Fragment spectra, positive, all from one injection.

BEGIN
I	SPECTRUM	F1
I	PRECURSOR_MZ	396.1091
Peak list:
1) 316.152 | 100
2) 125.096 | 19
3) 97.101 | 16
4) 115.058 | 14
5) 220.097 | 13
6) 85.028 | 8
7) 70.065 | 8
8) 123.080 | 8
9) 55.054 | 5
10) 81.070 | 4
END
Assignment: Neutral losses: SO3 to 316.152. Fragments with one fitting formula: 125.096 C8H13O+, 123.080 C8H11O+, 97.101 C7H13+, 85.028 C4H5O2+, 70.065 C4H8N+. Ranked ion formulas (unconfirmed): C16H23NNaO7S+ (77% of fragment height). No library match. Collision energy 40.

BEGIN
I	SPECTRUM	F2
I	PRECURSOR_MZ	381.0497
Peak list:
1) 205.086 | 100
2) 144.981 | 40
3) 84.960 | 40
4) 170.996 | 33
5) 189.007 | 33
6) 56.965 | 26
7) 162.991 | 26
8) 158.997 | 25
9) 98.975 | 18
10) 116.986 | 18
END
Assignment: Likely inorganic or metal-containing ion. A better scan would help confirm this. Confidence 0.78. Collision energy 40.

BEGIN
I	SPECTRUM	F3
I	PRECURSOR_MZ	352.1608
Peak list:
1) 71.049 | 100 (C4H7O+)
2) 159.102 | 30 (C8H15O3+)
3) 85.029 | 21 (C4H5O2+)
4) 178.227 | 20
5) 84.081 | 13
6) 114.066 | 10
7) 130.065 | 10
8) 113.023 | 7 (C5H5O3+)
9) 131.034 | 6 (C5H7O4+)
10) 93.037 | 6
END
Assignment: C14H26NO9+; most likely C14H22O9 as [M+NH4]+. No structure assigned. Likely class: Organooxygen compounds. A better scan would help confirm this. Confidence 0.92. Collision energy 40.

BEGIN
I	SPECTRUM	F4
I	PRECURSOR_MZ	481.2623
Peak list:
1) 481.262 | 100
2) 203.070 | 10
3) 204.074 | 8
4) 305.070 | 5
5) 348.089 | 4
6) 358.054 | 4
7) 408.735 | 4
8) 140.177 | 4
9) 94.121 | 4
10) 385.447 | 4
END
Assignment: Ion formula probably C20H42NaO11+. Another ion of the same compound would help confirm this. Collision energy 50.

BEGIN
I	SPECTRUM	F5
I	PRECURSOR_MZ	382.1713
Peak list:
1) 97.101 | 100 (C7H13+)
2) 125.096 | 26 (C8H13O+)
3) 55.054 | 16 (C4H7+)
4) 143.107 | 11 (C8H15O2+)
5) 84.960 | 11
6) 178.225 | 9
7) 206.117 | 8 (C12H16NO2+)
8) 107.085 | 6 (C8H11+)
9) 56.965 | 6
10) 178.086 | 6 (C10H12NO2+)
END
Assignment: Ion formula probably C15H28NO10+. Confidence 0.57. Collision energy 50.

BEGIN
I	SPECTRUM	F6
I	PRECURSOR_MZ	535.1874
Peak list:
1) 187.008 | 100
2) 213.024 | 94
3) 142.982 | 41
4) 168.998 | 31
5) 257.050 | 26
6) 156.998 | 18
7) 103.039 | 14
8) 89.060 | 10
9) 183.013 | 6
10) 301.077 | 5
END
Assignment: Fragments with one fitting formula: 103.039 C4H7O3+, 89.060 C4H9O2+. No confident formula. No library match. Collision energy 50.

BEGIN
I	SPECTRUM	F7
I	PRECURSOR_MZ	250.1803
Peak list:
1) 58.065 | 100 (C3H8N+)
2) 120.081 | 65 (C8H10N+)
3) 56.965 | 19
4) 126.022 | 17
5) 207.982 | 14
6) 55.054 | 13 (C4H7+)
7) 236.094 | 12
8) 189.971 | 9
9) 199.026 | 8
10) 81.070 | 8 (C6H9+)
END
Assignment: C15H24NO2+; most likely C15H23NO2 as [M+H]+. No structure assigned. Confidence 0.75. Collision energy 40.

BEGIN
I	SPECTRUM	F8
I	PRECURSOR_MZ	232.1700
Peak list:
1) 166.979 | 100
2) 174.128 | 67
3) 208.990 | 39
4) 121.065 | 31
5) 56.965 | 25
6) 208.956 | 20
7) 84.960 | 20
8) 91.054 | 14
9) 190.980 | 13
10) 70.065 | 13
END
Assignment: Ion formula probably C15H22NO+. Some main peaks are unassigned, so the spectrum may be mixed. Collision energy 40.

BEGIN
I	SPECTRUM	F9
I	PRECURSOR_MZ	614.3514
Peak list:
1) 70.065 | 100 (C4H8N+)
2) 127.087 | 84 (C6H11N2O+)
3) 183.149 | 54 (C10H19N2O+)
4) 155.082 | 53 (C7H11N2O2+)
5) 86.097 | 50 (C5H12N+)
6) 211.108 | 38 (C10H15N2O3+)
7) 181.097 | 16 (C9H13N2O2+)
8) 228.134 | 14 (C10H18N3O3+)
9) 226.118 | 12 (C10H16N3O3+)
10) 200.140 | 12 (C9H18N3O2+)
END
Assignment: Ion formula probably C27H48N7O9+. Confidence 0.57. Collision energy 50.

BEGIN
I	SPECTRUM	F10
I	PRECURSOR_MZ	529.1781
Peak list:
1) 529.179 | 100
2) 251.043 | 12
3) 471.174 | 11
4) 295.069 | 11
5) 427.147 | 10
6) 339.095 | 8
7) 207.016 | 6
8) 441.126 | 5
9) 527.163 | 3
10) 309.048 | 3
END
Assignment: Ranked ion formulas (unconfirmed): C21H29N4O12+ (90% of fragment height). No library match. Collision energy 30.

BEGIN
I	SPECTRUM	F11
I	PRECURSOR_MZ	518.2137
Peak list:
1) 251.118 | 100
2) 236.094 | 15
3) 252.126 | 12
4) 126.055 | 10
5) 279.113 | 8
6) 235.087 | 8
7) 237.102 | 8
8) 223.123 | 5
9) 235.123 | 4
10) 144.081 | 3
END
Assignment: Fragments with one fitting formula: 126.055 C6H8NO2+. Ranked ion formulas (unconfirmed): C25H32N3O9+ (100% of fragment height). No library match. Collision energy 80.

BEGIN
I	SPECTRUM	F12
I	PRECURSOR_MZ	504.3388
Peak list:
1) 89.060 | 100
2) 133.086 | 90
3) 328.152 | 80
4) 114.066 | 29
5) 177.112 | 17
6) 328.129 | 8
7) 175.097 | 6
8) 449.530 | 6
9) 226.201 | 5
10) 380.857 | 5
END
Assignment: Fragments with one fitting formula: 133.086 C6H13O3+, 114.066 C4H8N3O+, 89.060 C4H9O2+. Commonly read as 133.086 (polyethylene glycol unit), 89.060 (polyethylene glycol unit), though other structures fit. No confident formula. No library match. Collision energy 30.

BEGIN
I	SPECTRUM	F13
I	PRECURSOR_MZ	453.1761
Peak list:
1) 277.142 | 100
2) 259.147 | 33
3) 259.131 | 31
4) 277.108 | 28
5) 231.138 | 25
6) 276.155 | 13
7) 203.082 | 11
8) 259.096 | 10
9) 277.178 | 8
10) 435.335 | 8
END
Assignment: Ion formula probably C22H29O10+. A better scan would help confirm this. Collision energy 30.

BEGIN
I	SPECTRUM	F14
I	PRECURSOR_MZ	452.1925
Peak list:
1) 276.160 | 100 (C16H22NO3+)
2) 452.192 | 21 (C22H30NO9+ (precursor))
3) 199.076 | 8 (C13H11O2+)
4) 303.134 | 8
5) 276.123 | 7 (C15H18NO4+)
6) 313.120 | 7
7) 285.124 | 6
8) 243.113 | 5
9) 98.096 | 4
10) 275.151 | 4
END
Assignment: [M+H]+ of C22H29NO9; a weak lead is CC(C)NCC(O)COc1ccc(OC2OC(C(=O)O)C(O)C(O)C2O)c2ccccc12 or something close to it. Likely class: Organooxygen compounds. Confidence 0.53. Collision energy 30.
Candidates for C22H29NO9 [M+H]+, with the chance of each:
- CC(C)NCC(O)COc1ccc(OC2OC(C(=O)O)C(O)C(O)C2O)c2ccccc12, p=0.53
- CC(C)NCC(COc1ccc(O)c2ccccc12)OC1OC(C(=O)O)C(O)C(O)C1O, p=0.11
- something else, p=0.36

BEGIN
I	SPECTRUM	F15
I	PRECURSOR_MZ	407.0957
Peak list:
1) 213.102 | 100
2) 231.064 | 68 (C11H12NaO4+)
3) 199.021 | 39 (C6H8NaO6+)
4) 231.100 | 28 (C12H16NaO3+)
5) 231.113 | 13
6) 178.228 | 12
7) 181.011 | 12 (C6H6NaO5+)
8) 185.107 | 9
9) 191.070 | 8 (C11H11O3+)
10) 273.101 | 8
END
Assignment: C17H20NaO10+; most likely C17H20O10 as [M+Na]+. No structure assigned. Confidence 0.88. Collision energy 30.

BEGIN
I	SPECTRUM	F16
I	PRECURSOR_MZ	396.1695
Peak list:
1) 203.111 | 100 (C10H19O2S+)
2) 125.096 | 85 (C8H13O+)
3) 220.096 | 41
4) 115.058 | 38 (C6H11S+)
5) 97.102 | 37 (C7H13+)
6) 143.107 | 31 (C8H15O2+)
7) 220.043 | 22
8) 301.129 | 18 (C14H21O7+ (C2H9NOS lost))
9) 220.135 | 17
10) 221.080 | 12
END
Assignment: Ion formula probably C16H30NO8S+. Confidence 0.53. Collision energy 30.

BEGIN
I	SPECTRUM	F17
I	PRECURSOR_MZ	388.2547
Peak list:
1) 89.060 | 100 (C4H9O2+ from *CCOCCO)
2) 133.086 | 63 (C6H13O3+ from *CCOCCOCCO)
3) 149.024 | 19 (C8H5O3+)
4) 177.112 | 12 (C8H17O4+ from *CCOCCOCCOCCO)
5) 177.055 | 12 (C10H9O3+)
6) 212.098 | 11
7) 85.028 | 9 (C4H5O2+)
8) 317.070 | 6
9) 211.094 | 6
10) 191.107 | 6 (C12H15O2+)
END
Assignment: Likely Octaethylene glycol, OCCOCCOCCOCCOCCOCCOCCOCCO (C16H34O9, [M+NH4]+). Confidence 0.83. Collision energy 30.
Candidates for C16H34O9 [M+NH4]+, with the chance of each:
- Octaethylene glycol, OCCOCCOCCOCCOCCOCCOCCOCCO, p=0.83
- something else, p=0.17

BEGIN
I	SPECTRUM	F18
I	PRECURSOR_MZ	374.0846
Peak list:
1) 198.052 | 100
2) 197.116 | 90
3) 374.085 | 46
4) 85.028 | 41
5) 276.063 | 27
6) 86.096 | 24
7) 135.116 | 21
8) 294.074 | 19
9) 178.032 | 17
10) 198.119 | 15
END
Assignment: Neutral losses: C6H8O6 to 198.052. Fragments with one fitting formula: 86.096 C5H12N+, 85.028 C4H5O2+. Commonly read as 86.096 (leucine or isoleucine immonium), though other structures fit. Ranked ion formulas (unconfirmed): C14H20N3O5S2+ (68% of fragment height). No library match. Collision energy 30.

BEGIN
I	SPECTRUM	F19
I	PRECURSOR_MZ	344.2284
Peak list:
1) 89.060 | 100 (C4H9O2+)
2) 133.086 | 54 (C6H13O3+)
3) 85.029 | 30 (C4H5O2+)
4) 303.021 | 19
5) 165.091 | 16 (C10H13O2+)
6) 183.102 | 16 (C10H15O3+)
7) 137.096 | 10 (C9H13O+)
8) 119.086 | 10 (C9H11+)
9) 169.120 | 9
10) 177.112 | 8 (C8H17O4+)
END
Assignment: Tentatively heptaethylene glycol, OCCOCCOCCOCCOCCOCCOCCO (C14H30O8, [M+NH4]+). Confidence 0.62. Collision energy 30.
Candidates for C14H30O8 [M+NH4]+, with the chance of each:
- heptaethylene glycol, OCCOCCOCCOCCOCCOCCOCCO, p=0.62
- something else, p=0.38

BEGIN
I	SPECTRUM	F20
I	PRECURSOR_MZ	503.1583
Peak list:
1) 275.130 | 100 (C16H20ClN2+)
2) 298.099 | 23 (C18H17ClNO+)
3) 310.099 | 19 (C19H17ClNO+)
4) 295.076 | 13 (C18H14ClNO+•)
5) 274.123 | 13 (C19H16NO+)
6) 283.076 | 12 (C17H14ClNO+•)
7) 296.084 | 4 (C18H15ClNO+)
8) 259.099 | 2
9) 308.084 | 2
10) 297.091 | 2
END
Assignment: C25H28ClN2O7+; most likely C25H27ClN2O7 as [M+H]+. No structure assigned. Confidence 0.82. Collision energy 60.
Candidates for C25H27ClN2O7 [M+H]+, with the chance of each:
- O=C(O)C1OC(Oc2cnc3c(c2)CCc2cc(Cl)ccc2C3=C2CCNCC2)C(O)C(O)C1O, p=0.48
- something else, p=0.52

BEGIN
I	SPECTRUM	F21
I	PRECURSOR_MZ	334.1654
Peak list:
1) 334.165 | 100 (C18H24NO5+ (precursor))
2) 196.133 | 13 (C11H18NO2+)
3) 130.065 | 1 (C9H8N+)
4) 221.092 | 1
END
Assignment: Ion formula probably C18H24NO5+. Confidence 0.66. Collision energy 15.

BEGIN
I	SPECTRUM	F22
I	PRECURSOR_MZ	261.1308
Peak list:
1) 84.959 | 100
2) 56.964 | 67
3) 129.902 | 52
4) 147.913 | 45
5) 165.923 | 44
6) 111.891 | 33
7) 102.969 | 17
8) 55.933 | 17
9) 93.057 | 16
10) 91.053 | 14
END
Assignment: Ion formula C10H22NaO6+; adduct and structure open. Another ion of the same compound would help confirm this. Some main peaks are unassigned, so the spectrum may be mixed. Collision energy 50.

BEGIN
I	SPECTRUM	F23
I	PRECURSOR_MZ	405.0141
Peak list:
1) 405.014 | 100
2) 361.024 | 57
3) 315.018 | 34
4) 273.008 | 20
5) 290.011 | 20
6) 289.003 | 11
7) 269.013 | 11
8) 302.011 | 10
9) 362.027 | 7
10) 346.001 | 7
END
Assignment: Neutral losses: CO2 to 361.024. Ranked ion formulas (unconfirmed): C14H15O10P2+ (81% of fragment height). The first would be C14H14O10P2 as [M+H]+. Assuming C14H15O10P2+: peaks explained: 361.024 C13H15O8P2+, 315.018 C12H13O6P2+, 289.003 C10H11O6P2+, 273.008 C10H11O5P2+, 269.013 C11H11O4P2+. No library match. Collision energy 10.

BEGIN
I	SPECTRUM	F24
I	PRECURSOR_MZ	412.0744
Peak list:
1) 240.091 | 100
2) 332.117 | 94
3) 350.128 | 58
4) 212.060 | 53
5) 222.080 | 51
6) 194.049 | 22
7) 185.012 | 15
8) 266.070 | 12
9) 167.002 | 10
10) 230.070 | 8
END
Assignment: Reads as calcium adduct ion (CaC16H22NO7S+). Confidence 0.51. Collision energy 50.

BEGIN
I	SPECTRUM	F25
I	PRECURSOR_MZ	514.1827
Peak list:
1) 338.150 | 100 (C19H20N3O3+)
2) 293.092 | 5 (C17H13N2O3+)
3) 265.097 | 3
4) 266.105 | 1
5) 514.183 | 1 (C25H28N3O9+ (precursor))
END
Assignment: Ion formula probably C25H28N3O9+. Confidence 0.61. Collision energy 40.

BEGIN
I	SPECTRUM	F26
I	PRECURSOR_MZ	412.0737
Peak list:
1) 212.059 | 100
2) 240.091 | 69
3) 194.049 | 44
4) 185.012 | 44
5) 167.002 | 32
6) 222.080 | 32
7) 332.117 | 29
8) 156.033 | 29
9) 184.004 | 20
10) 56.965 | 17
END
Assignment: Reads as calcium adduct ion (CaC16H22NO7S+). Confidence 0.51. Collision energy 60.

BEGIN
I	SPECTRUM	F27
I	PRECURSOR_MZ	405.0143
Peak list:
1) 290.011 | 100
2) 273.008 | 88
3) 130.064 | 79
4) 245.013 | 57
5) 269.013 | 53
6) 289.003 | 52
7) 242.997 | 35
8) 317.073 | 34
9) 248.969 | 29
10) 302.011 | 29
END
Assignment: No confident formula. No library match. Collision energy 25.

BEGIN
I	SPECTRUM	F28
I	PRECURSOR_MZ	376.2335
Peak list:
1) 376.234 | 100 (C18H34NO7+ (precursor))
2) 165.091 | 3 (C10H13O2+)
3) 353.056 | 2
4) 152.071 | 2 (C8H10NO2+)
5) 201.058 | 1
6) 261.078 | 1
7) 195.065 | 1 (C10H11O4+)
8) 205.097 | 1
9) 114.066 | 1
END
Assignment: A weak lead: CAR 11:1;O3, C18H33NO7, [M+H]+. A better scan would help confirm this. Confidence 0.73. Collision energy 15.

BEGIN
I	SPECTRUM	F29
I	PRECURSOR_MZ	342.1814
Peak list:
1) 251.118 | 100 (C16H15N2O+ (C3H9NO2 lost))
2) 252.126 | 15 (C16H16N2O+•)
3) 236.094 | 12 (C15H12N2O+•)
4) 279.113 | 10 (C17H15N2O2+ (C2H9NO lost))
5) 235.123 | 9 (C16H15N2+)
6) 237.102 | 8 (C15H13N2O+)
7) 223.123 | 7 (C15H15N2+)
8) 144.081 | 7 (C10H10N+)
9) 126.055 | 7 (C6H8NO2+)
10) 235.087 | 5
END
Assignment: C19H24N3O3+; most likely C19H23N3O3 as [M+H]+. No structure assigned. Confidence 0.80. Collision energy 60.

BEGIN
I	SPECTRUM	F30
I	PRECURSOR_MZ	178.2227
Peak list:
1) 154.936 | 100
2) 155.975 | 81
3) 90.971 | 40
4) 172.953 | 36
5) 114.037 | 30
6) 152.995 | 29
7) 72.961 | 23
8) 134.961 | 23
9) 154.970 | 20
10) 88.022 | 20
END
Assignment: No confident formula. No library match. Collision energy 10.

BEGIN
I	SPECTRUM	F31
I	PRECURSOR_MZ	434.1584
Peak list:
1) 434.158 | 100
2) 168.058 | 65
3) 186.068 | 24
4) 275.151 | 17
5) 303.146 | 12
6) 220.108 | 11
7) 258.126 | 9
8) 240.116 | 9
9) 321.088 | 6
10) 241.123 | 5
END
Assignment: Neutral losses: C6H8O6 to 258.126. No confident formula. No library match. Collision energy 25.

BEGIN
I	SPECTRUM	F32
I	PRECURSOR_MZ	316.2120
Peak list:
1) 113.096 | 100 (C7H13O+)
2) 95.086 | 64 (C7H11+)
3) 316.213 | 45 (C16H30NO5+ (precursor))
4) 275.003 | 37
5) 85.029 | 18 (C4H5O2+)
6) 293.014 | 14
7) 188.115 | 12
8) 60.081 | 10 (C3H10N+)
9) 109.065 | 10 (C7H9O+)
10) 187.111 | 9 (C13H15O+)
END
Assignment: Ion formula probably C16H30NO5+. Confidence 0.75. Collision energy 30.

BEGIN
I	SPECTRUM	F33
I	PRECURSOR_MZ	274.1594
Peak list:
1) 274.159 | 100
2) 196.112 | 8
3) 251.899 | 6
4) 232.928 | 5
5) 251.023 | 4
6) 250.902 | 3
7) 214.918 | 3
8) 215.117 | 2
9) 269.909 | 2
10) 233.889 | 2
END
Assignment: Ion formula C20H20N+; adduct and structure open. A better scan would help confirm this. Collision energy 10.

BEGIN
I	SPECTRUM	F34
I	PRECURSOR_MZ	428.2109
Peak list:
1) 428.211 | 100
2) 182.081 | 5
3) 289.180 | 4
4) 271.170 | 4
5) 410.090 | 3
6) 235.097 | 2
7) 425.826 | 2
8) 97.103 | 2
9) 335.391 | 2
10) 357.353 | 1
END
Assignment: Ranked ion formulas (unconfirmed): C21H34NO6S+ (44% of fragment height). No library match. Collision energy 10.

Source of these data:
Species named by the depositors: Homo sapiens
Data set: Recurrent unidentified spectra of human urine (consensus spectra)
